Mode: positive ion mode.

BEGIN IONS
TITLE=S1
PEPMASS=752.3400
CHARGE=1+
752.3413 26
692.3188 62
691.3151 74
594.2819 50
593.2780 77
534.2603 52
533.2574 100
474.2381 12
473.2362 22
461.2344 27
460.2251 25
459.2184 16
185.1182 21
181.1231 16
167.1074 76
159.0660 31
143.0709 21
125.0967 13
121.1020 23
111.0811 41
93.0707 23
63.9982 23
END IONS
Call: By mass alone: 143.0709 C7H11O3+, 125.0967 C8H13O+, 111.0811 C7H11O+, 93.0707 C7H9+. It comes off at 476 s.

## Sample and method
Sample origin: Euphorbiaceae
MS platform: Q-Exactive Plus
Study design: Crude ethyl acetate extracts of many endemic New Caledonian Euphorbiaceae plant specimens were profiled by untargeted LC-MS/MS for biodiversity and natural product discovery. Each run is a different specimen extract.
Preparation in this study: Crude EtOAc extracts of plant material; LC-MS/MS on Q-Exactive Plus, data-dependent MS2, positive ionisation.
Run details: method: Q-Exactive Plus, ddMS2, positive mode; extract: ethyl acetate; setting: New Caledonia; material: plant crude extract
Title: New Caledonian Euphorbiaceae part2
Repository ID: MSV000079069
